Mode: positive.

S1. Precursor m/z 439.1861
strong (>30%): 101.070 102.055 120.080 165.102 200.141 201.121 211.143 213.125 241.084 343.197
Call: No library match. No confident formula. Small ions: 102.055 C4H8NO2+, 101.070 C4H9N2O+. RT 77 s.

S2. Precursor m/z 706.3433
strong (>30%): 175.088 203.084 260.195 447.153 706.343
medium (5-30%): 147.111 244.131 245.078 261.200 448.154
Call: Likely formula C29H51N7O11S ([M+H]+, ion C29H52N7O11S+). Class: Polypeptides. RT 83 s.

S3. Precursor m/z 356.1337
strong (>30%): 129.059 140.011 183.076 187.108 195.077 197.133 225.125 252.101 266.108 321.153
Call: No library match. No confident formula. RT 87 s.

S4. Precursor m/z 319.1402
strong (>30%): 146.058 188.070 [C11H10NO2+ loss of C4H9N3O2]
medium (5-30%): 130.065 [C9H8N+ loss of C6H11N3O4] 159.091 [C10H11N2+ loss of C5H8N2O4] 170.063 171.094 189.075 225.062 [C8H9N4O4+ loss of C7H10] 243.074 285.090
Call: [M+H]+ of C15H18N4O4; probably Asn-Trp, NC(=O)CC(N)C(=O)NC(Cc1c[nH]c2ccccc12)C(=O)O or a near isomer. Class: Carboxylic acids and derivatives. RT 88 s.
Ranked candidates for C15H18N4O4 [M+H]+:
  Asn-Trp, NC(=O)CC(N)C(=O)NC(Cc1c[nH]c2ccccc12)C(=O)O, p=70%
  none of these, p=30%

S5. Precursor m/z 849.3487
strong (>30%): 231.096 245.077 262.102 [C9H16N3O6+] 346.124 358.159 475.166 588.249 849.345 [C33H53N8O18+ (precursor)]
medium (5-30%): 375.189 570.238
Call: Ion formula probably C33H53N8O18+. RT 92 s.

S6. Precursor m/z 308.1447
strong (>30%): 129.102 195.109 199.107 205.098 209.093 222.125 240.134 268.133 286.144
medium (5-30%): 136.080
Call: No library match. No confident formula. RT 93 s.

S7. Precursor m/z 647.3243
strong (>30%): 215.142 [C15H19O+] 217.083 243.135 314.172 [C14H24N3O5+] 315.171 [C18H23N2O3+]
medium (5-30%): 143.116 244.135 [C15H18NO2+] 300.157 [C13H22N3O5+] 385.238 413.238
Call: Ion formula probably C27H47N6O12+. This spectrum alone may not be enough to confirm it. RT 113 s.

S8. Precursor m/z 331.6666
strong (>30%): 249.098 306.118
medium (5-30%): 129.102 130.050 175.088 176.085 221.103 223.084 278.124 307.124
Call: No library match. No confident formula. Small ions: 130.050 C5H8NO3+. RT 146 s.

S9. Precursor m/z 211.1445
strong (>30%): 138.127 [C9H16N+ loss of C2H3NO2] 154.073 183.148 211.143 [C11H19N2O2+ (precursor)]
medium (5-30%): 127.087 [C6H11N2O+ loss of C5H8O] 137.073 137.993 155.074 155.156 184.151
Call: [M+H]+ of C11H18N2O2; a weak lead is Cyclo(proline-leucine), CC(C)CC1NC(=O)C2CCCN2C1=O or something close to it. Class: Carboxylic acids and derivatives. RT 164 s.
Ranked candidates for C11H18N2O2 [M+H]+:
  Cyclo(proline-leucine), CC(C)CC1NC(=O)C2CCCN2C1=O, p=57%
  3-(2-methylpropyl)-1-prop-2-enylpiperazine-2,5-dione, C=CCN1CC(=O)NC(CC(C)C)C1=O, p=3%
  none of these, p=40%

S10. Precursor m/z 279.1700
strong (>30%): 120.080 [C8H10N+ loss of C7H13NO3] 130.051 [C5H8NO3+ loss of C10H15N] 183.149 [C10H19N2O+ loss of C5H4O2]
medium (5-30%): 121.086 130.064 [C9H8N+ loss of C6H15NO3] 136.078 166.088 169.136 184.152 211.144 [C11H19N2O2+ loss of C4H4O]
Call: Likely formula C15H22N2O3 ([M+H]+, ion C15H23N2O3+). RT 165 s.

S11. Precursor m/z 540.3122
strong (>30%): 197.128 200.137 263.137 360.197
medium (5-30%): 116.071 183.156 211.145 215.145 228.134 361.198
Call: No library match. No confident formula. Small ions: 116.071 C5H10NO2+. RT 246 s.

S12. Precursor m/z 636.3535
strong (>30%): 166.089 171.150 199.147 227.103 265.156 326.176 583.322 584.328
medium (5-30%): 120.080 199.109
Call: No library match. No confident formula. Small ions: 171.150 C9H19N2O+. RT 247 s.

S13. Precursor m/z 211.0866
strong (>30%): 169.076 [C11H9N2+ loss of C2H2O] 193.076 [C13H9N2+ loss of H2O] 211.086 [C13H11N2O+ (precursor)]
medium (5-30%): 115.055 [C9H7+ loss of C4H4N2O] 166.067 167.064 168.070 170.082 192.068 194.077
Call: Likely formula C13H10N2O ([M+H]+, ion C13H11N2O+). This scan alone may not settle the call. RT 272 s.
Ranked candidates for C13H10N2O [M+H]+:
  1-acetyl beta carboline, CC(=O)c1nccc2c1[nH]c1ccccc12, p=24%
  none of these, p=76%

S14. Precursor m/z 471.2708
strong (>30%): 299.257 [C18H35O3+ loss of C3H9O6P] 300.266
medium (5-30%): 135.115 154.998 186.026 298.927 317.143 388.673 389.970 469.290
Call: A weak lead: LPG 15:0, C21H43O9P, [M+H]+. RT 344 s.

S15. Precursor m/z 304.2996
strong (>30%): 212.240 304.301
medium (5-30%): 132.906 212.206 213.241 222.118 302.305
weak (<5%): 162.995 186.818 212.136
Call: The ion is C21H38N+. This scan alone may not settle the call. Much of the strong signal is not assigned to this ion. RT 358 s.

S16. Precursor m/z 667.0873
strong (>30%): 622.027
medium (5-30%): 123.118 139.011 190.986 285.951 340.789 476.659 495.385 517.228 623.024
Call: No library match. No confident formula. Losses from the precursor: C2H7N to 622.027. Small ions: 123.118 C9H15+. RT 457 s.

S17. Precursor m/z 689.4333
strong (>30%): 195.003 [C3H9NaO6P+]
medium (5-30%): 109.094 190.902 192.901 239.246 353.174 495.443 547.470 [C33H64NaO4+ loss of CH3O6P] 550.492 689.438 [C34H67NaO10P+ (precursor)]
Call: Ion formula probably C34H67NaO10P+. RT 537 s.

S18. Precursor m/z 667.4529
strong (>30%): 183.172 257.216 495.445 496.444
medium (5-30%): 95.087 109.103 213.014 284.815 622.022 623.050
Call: Likely formula C34H67O10P ([M+H]+, ion C34H68O10P+). RT 556 s.

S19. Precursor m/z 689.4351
strong (>30%): 195.005
medium (5-30%): 95.087 [C7H11+] 176.992 [C3H7NaO5P+] 190.904 495.440 496.440 517.437 [C30H62O4P+ loss of C4H5NaO6]
weak (<5%): 196.002 239.235 356.144
Call: Ion formula probably C34H67NaO10P+. Class: Glycerophospholipids. RT 569 s.

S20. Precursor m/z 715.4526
strong (>30%): 190.896 195.002 [C3H9NaO6P+] 547.477 [C35H63O4+ loss of CH6NaO6P]
medium (5-30%): 95.080 150.141 176.994 203.133 244.127 638.378 715.456 [C36H69NaO10P+ (precursor)]
Call: Ion formula probably C36H69NaO10P+. RT 575 s.

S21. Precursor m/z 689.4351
strong (>30%): 195.002 [C3H9NaO6P+]
medium (5-30%): 121.104 146.057 176.994 188.909 351.119 495.445 [C31H59O4+ loss of C3H8NaO6P] 498.405 624.992 689.439 [C34H67NaO10P+ (precursor)]
Call: Ion formula probably C34H67NaO10P+. RT 601 s.

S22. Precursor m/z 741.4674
strong (>30%): 195.004
medium (5-30%): 135.116 196.006 237.223 [C16H29O+] 505.249 547.467 569.448 570.453 741.462 [C38H71NaO10P+ (precursor)]
weak (<5%): 292.994
Call: Ion formula probably C38H71NaO10P+. RT 641 s.

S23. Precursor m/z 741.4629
strong (>30%): 195.003 [C3H9NaO6P+]
medium (5-30%): 95.089 99.080 [C6H11O+] 194.974 219.215 226.957 362.915 473.999 487.255 547.471
Call: Ion formula probably C38H71NaO10P+. RT 704 s.

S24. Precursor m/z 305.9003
strong (>30%): 156.868 [Cl2KOS+ loss of C4H7NO5] 172.862 [Cl2KO2S+ loss of C4H7NO4] 190.876 200.870 208.880 [C3Cl2KO4+ loss of CH7NO2S]
medium (5-30%): 145.017 149.893 185.891 202.874 [CH2Cl2KO3S+ loss of C3H5NO3] 226.888
Call: Ion formula probably C4H7Cl2KNO6S+. Another ion of the same compound would help confirm this. RT 753 s.

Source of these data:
Organism or sample type: Vibrio coralliilyticus
MS platform: maXis
Study design: Oculina patagonica corals and the pathogens Vibrio mediterranei and Vibrio coralliilyticus were studied alone and together, in petri-dish cultures and in coral experiments at 20 and 28 °C. Corals were uninfected, infected, or exposed to vibrios enclosed in dialysis membranes. The aim was to see how Vibrio competition changes coral metabolomes.
Run details: setting: 20 °C; treatment: monoculture; method: C18 reversed phase, ESI positive, maXis Q-TOF; material: bacterial culture
Title: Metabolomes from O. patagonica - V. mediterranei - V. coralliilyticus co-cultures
Keywords: Coral, vibrio, Coral bleaching
MassIVE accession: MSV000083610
